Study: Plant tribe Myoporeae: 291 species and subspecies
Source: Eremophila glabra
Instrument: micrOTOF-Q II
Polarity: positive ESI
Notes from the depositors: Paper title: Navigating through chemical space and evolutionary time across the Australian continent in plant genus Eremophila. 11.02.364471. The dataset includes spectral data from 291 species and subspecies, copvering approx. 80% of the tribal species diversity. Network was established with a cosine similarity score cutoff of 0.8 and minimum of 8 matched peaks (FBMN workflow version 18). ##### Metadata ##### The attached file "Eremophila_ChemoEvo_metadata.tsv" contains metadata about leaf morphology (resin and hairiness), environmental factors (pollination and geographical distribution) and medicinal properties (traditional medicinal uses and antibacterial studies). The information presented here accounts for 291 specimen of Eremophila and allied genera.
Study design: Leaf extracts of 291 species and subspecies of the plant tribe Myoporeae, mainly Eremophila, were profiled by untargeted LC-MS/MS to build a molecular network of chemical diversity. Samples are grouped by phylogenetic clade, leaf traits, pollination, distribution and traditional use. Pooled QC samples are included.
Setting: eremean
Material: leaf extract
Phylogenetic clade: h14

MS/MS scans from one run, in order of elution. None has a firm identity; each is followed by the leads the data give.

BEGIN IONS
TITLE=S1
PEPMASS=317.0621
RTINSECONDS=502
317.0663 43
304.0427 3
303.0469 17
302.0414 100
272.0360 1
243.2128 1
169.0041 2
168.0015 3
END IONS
The ion is C16H13O7+. Class: Flavonoids. A better scan would help confirm this. (p = 0.98)

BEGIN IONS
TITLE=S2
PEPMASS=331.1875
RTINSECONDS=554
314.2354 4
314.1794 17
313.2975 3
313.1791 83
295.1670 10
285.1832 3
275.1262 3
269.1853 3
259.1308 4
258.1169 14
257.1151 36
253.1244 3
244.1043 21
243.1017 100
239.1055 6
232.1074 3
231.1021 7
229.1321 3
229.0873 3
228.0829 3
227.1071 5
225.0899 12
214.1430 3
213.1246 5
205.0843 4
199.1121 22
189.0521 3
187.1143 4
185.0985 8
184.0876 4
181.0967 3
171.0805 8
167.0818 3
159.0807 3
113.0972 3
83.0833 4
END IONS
Losses from the precursor: H2O to 313.1791, 2 H2O to 295.1670. Ion formula probably C20H27O4+. The call may need more than this one scan. (p = 0.57)

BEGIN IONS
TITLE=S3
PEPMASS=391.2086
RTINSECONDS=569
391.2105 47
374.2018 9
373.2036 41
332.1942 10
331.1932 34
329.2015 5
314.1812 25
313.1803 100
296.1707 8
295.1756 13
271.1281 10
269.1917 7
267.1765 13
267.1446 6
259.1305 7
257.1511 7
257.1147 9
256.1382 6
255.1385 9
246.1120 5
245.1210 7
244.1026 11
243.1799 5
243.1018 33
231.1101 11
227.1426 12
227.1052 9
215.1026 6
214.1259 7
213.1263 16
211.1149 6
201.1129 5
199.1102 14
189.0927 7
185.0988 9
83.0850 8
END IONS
Peaks explained: 373.2036 C22H29O5+, 331.1932 C20H27O4+, 313.1803 C20H25O3+, 243.1018 C15H15O3+, 213.1263 C15H17O+, 199.1102 C14H15O+. C22H31O6+; most likely C22H30O6 as [M+H]+. No structure assigned. (p = 0.79)
